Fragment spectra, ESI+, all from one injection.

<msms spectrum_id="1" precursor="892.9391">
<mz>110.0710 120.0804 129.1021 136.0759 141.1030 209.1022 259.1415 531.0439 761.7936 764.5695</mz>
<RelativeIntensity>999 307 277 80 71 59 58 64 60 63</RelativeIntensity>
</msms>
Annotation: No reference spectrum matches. Formula: undetermined. Fragments with one fitting formula: 136.0759 C8H10NO+, 129.1021 C6H13N2O+, 120.0804 C8H10N+, 110.0710 C5H8N3+. Possible markers: 120.0804 (phenylalanine immonium), 110.0710 (histidine immonium). The spectrum may be mixed. Observed at 17.5 min. Collision energy 50.

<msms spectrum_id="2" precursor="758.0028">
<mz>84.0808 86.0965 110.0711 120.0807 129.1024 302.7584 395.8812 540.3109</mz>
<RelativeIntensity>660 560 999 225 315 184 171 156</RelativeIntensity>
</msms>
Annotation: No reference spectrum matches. Formula: undetermined. Fragments with one fitting formula: 129.1024 C6H13N2O+, 120.0807 C8H10N+, 110.0711 C5H8N3+, 86.0965 C5H12N+, 84.0808 C5H10N+. Possible markers: 120.0807 (phenylalanine immonium), 110.0711 (histidine immonium), 86.0965 (leucine or isoleucine immonium). Observed at 17.5 min. Collision energy 50.

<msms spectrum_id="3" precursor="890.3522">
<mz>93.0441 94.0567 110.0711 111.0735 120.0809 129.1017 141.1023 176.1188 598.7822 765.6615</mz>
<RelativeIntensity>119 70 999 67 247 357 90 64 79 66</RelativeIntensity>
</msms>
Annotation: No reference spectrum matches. Formula: undetermined. Fragments with one fitting formula: 141.1023 C7H13N2O+, 129.1017 C6H13N2O+, 120.0809 C8H10N+, 110.0711 C5H8N3+. Possible markers: 120.0809 (phenylalanine immonium), 110.0711 (histidine immonium). Observed at 17.6 min. Collision energy 50.

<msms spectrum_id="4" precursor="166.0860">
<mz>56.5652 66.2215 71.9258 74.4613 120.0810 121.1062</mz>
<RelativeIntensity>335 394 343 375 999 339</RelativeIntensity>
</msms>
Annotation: Ion C9H12NO2+, likely [M+H]+ of C9H11NO2; structure open. Some main peaks are unassigned, so the spectrum may be mixed. Observed at 18.2 min. Collision energy 50.

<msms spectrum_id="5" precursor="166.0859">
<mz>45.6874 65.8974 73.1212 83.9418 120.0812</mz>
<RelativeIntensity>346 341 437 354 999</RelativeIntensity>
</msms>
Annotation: Ion C9H12NO2+, likely [M+H]+ of C9H11NO2; structure open. Some main peaks are unassigned, so the spectrum may be mixed. Observed at 19.4 min. Collision energy 50.

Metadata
MS platform: Thermo Orbitrap Exploris 240
Run type: pooled QC
Run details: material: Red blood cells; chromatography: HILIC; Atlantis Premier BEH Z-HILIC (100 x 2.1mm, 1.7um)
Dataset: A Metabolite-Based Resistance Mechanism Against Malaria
